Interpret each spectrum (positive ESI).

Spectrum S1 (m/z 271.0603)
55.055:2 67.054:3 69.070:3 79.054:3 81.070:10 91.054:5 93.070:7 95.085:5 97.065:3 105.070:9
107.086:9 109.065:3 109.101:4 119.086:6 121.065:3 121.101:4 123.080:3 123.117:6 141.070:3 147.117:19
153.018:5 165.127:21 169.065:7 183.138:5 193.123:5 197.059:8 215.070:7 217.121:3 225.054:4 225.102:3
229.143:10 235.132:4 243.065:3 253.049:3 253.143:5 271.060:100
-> Composition C15H11O5+; not identified further. RT 4.8 min.

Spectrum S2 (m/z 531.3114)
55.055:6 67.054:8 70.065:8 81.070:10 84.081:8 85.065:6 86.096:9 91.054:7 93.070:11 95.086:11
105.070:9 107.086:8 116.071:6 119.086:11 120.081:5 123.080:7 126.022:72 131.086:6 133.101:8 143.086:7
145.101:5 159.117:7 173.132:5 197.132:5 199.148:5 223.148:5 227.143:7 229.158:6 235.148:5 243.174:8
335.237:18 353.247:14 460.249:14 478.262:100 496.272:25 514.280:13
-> Likely formula C26H43NO7S ([M+NH4]+, ion C26H47N2O7S+). Likely class: Steroids and steroid derivatives. (p = 0.98). RT 5.1 min.
Fragment ions: 496.272: C26H42NO6S+ (loss of H2O + NH3) | 478.262: C26H40NO5S+ (loss of 2 H2O + NH3) | 460.249: C23H40O7S+• | 243.174: C17H23O+ | 229.158: C16H21O+ | 227.143: C16H19O+ | 199.148: C15H19+ | 197.132: C15H17+ | 173.132: C13H17+ | 159.117: C12H15+ | 145.101: C11H13+ | 143.086: C11H11+ | 133.101: C10H13+ | 131.086: C10H11+ | 126.022: C2H8NO3S+ | 123.080: C8H11O+ | 120.081: C8H10N+ | 119.086: C9H11+ | 116.071: C5H10NO2+ | 107.086: C8H11+ | 105.070: C8H9+ | 95.086: C7H11+ | 93.070: C7H9+ | 91.054: C7H7+ | 86.096: C5H12N+ | 85.065: C5H9O+ | 84.081: C5H10N+ | 81.070: C6H9+ | 70.065: C4H8N+ | 67.054: C5H7+ | 55.055: C4H7+
Chance of each structure for C26H43NO7S [M+NH4]+: 7-oxo-taurodeoxycholate, CC(CCC(=O)NCCS(=O)(=O)O)C1CCC2C3C(=O)CC4CC(O)CCC4(C)C3CC(O)C12C 13% | none of these 87%

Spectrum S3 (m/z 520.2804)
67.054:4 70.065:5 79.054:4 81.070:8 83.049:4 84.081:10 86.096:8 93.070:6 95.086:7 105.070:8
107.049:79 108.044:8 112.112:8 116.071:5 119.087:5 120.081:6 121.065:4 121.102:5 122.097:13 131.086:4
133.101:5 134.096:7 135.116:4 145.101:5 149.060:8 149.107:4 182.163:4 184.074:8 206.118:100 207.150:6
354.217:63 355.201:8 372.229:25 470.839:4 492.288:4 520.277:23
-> Likely formula C30H37N3O5 ([M+H]+, ion C30H38N3O5+). (p = 0.76). RT 5.3 min.
Fragment ions: 520.277: C30H38N3O5+ precursor | 492.288: C29H38N3O4+ (loss of CO) | 372.229: C21H30N3O3+ | 355.201: C21H27N2O3+ | 354.217: C21H28N3O2+ | 207.150: C12H19N2O+ | 206.118: C12H16NO2+ | 149.107: C9H13N2+ | 149.060: C9H9O2+ | 145.101: C11H13+ | 134.096: C9H12N+ | 133.101: C10H13+ | 131.086: C10H11+ | 122.097: C8H12N+ | 121.102: C9H13+ | 121.065: C8H9O+ | 120.081: C8H10N+ | 119.087: C9H11+ | 116.071: C5H10NO2+ | 112.112: C7H14N+ | 108.044: C6H6NO+ | 107.049: C7H7O+ | 105.070: C8H9+ | 95.086: C7H11+ | 93.070: C7H9+ | 86.096: C5H12N+ | 84.081: C5H10N+ | 81.070: C6H9+ | 70.065: C4H8N+ | 67.054: C5H7+

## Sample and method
Sample origin: Mus musculus
Instrument: Q Exactive
Study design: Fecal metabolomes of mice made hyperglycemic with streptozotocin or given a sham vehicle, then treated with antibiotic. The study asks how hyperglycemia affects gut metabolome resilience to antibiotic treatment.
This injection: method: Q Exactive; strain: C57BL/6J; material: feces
Study: Hyperglycemic Gut Antibiotic Resilience
Tags: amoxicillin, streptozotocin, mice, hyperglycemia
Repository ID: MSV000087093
